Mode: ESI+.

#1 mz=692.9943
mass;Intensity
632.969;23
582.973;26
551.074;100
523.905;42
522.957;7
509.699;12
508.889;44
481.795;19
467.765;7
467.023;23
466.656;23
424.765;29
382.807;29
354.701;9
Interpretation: Reads as inorganic or metal-containing ion. Estimated probability 0.65. Retention 2337 s.

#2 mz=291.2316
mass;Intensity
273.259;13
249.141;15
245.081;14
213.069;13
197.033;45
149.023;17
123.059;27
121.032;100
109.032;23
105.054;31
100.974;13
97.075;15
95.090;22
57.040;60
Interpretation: Tentative composition C19H31O2+. Some main peaks are unassigned, so the spectrum may be mixed. Retention 2337 s.

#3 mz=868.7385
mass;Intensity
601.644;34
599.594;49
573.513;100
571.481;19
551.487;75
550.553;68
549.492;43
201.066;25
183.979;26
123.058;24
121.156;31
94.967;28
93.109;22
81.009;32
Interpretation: Ion formula C55H98NO6+; adduct and structure open. Retention 2337 s.

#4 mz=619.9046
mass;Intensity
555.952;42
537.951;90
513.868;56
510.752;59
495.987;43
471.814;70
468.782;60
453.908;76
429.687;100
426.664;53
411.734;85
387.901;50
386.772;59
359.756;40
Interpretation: Reads as inorganic or metal-containing ion. Estimated probability 0.65. Retention 2337 s.

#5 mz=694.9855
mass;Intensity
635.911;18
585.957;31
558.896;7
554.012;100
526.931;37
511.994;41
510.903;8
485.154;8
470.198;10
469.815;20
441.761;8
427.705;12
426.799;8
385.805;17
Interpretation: Reads as inorganic or metal-containing ion. Estimated probability 0.65. Retention 2338 s.

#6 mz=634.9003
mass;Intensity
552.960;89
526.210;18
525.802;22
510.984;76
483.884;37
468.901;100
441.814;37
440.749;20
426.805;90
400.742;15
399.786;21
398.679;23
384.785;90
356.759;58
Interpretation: Reads as inorganic or metal-containing ion. Estimated probability 0.65. Retention 2339 s.

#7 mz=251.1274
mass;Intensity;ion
233.084;12;
195.023;4;
175.067;3;
163.089;4;
153.002;7;
149.023;27;C8H5O3+ loss of C6H14O
135.130;6;
120.011;3;
98.952;22;
97.119;4;
94.968;9;
81.062;5;
59.012;100;C2H3O2+ loss of C12H16O2
56.931;14;
Interpretation: Tentative composition C14H19O4+. Estimated probability 0.85. Retention 2340 s.

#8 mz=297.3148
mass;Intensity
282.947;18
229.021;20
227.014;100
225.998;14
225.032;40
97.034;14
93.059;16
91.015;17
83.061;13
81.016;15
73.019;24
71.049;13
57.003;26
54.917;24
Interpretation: Unassigned. Retention 2340 s.

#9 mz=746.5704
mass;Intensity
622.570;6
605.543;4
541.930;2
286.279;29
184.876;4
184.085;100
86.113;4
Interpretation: Tentative composition C41H81NO8P+. Estimated probability 0.74. Retention 2340 s.

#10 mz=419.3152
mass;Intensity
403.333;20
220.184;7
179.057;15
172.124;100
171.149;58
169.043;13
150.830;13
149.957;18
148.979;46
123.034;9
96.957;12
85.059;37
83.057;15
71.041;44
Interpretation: No confident match or formula. Retention 2340 s.

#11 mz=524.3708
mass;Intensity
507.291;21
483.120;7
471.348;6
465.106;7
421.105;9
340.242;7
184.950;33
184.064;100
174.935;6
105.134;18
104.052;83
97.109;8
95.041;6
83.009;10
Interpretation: Tentative composition C26H55NO7P+. Retention 2340 s.

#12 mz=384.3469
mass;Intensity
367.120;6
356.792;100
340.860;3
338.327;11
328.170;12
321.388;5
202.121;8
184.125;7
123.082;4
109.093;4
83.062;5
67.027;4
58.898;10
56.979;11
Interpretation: Tentative composition C23H46NO3+. A better scan would help confirm this. Some main peaks are unassigned, so the spectrum may be mixed. Retention 2340 s.

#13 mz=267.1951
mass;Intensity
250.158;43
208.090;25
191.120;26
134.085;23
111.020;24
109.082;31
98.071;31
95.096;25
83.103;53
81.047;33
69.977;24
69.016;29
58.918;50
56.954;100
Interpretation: No annotation. Retention 2340 s.

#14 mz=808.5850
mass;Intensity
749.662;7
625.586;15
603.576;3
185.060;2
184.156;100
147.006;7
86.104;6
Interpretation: Tentative composition C46H83NO8P+. Some main peaks are unassigned, so the spectrum may be mixed. Retention 2340 s.

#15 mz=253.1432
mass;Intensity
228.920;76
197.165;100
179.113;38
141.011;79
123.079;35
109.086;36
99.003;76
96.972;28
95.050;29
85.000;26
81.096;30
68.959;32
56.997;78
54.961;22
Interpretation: No annotation. Retention 2341 s.

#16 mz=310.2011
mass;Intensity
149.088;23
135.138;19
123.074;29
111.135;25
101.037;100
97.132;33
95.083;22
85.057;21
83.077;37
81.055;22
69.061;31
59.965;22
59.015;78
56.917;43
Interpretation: Tentative composition C17H28NO4+. Some main peaks are unassigned, so the spectrum may be mixed. Retention 2341 s.

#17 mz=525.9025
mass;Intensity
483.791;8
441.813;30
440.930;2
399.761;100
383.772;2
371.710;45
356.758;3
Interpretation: Reads as inorganic or metal-containing ion. Estimated probability 0.65. Retention 2341 s.

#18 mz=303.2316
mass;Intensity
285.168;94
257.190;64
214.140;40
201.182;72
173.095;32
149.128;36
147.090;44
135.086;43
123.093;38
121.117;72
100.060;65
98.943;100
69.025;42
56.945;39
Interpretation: Tentative composition C20H31O2+. Some main peaks are unassigned, so the spectrum may be mixed. Retention 2342 s.

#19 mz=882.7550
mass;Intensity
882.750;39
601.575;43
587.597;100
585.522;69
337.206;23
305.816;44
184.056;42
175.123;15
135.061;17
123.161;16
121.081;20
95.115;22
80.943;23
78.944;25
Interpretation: Ion formula C56H100NO6+; adduct and structure open. Some main peaks are unassigned, so the spectrum may be mixed. Retention 2342 s.

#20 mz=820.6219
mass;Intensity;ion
603.597;15;
577.545;27;
576.510;24;
575.505;27;C40H65NO+•
549.490;33;C38H63NO+•
548.503;43;C35H66NO3+
547.379;45;C32H54NO4P+•
546.572;22;
523.521;60;C38H67+
522.579;68;
522.128;15;
521.486;35;
184.067;100;
95.091;17;
Interpretation: Tentative composition C48H87NO7P+. Estimated probability 0.74. Retention 2343 s.

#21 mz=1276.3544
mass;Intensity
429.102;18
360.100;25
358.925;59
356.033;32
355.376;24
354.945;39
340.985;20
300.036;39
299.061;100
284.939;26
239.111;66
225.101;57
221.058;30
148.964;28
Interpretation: Reads as siloxane background ion. A better scan would help confirm this. Estimated probability 0.93. Retention 2343 s.

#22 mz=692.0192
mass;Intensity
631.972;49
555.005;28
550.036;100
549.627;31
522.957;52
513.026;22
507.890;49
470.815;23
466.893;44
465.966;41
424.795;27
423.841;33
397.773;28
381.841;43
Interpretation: Reads as inorganic or metal-containing ion. Estimated probability 0.65. Retention 2343 s.

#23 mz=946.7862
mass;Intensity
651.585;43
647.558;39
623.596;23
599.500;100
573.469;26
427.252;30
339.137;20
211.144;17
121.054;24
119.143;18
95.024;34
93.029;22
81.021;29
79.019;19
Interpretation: Ion formula C61H104NO6+; adduct and structure open. Retention 2343 s.

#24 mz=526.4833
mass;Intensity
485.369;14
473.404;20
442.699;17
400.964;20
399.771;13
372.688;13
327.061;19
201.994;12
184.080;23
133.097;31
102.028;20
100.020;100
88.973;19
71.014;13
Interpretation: Not annotated. Retention 2345 s.

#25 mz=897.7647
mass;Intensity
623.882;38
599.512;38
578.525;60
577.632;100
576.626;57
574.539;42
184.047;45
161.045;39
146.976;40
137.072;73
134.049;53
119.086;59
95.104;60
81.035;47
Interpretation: Tentative composition C56H101N2O6+. This ion alone may not settle the call. Retention 2345 s.

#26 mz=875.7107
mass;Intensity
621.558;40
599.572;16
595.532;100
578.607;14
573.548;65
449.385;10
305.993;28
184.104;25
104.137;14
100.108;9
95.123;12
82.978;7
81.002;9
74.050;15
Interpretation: Tentative composition C55H96NaO6+. A better scan would help confirm this. Retention 2345 s.

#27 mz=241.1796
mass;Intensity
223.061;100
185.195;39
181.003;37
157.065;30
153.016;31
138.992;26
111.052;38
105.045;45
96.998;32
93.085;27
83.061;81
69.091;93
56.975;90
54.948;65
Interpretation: Unknown. Retention 2345 s.

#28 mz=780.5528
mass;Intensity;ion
722.105;4;
721.523;55;
597.569;94;
575.579;22;
535.453;3;
521.494;6;
509.570;2;
481.432;4;
273.092;3;
184.051;100;
146.971;33;C3H2NO4P+•
86.049;20;
71.003;2;
Interpretation: Tentatively the lipid PC 36:5 (C44H78NO8P, [M+H]+). A better scan would help confirm this. Estimated probability 0.63. Retention 2345 s.

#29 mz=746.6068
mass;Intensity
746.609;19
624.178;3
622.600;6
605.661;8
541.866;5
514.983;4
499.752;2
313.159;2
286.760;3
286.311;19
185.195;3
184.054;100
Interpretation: Tentative composition C42H85NO7P+. Some main peaks are unassigned, so the spectrum may be mixed. Retention 2346 s.

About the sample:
Sample origin: Homo sapiens
Mass spectrometer: Orbitrap Eclipse
Method: MS/MS in quadrupole linear ion trap
Material: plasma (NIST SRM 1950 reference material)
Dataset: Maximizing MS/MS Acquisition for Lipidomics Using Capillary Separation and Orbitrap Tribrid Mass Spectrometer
Keywords: lipidomics, nanoLC, tribrid instrument
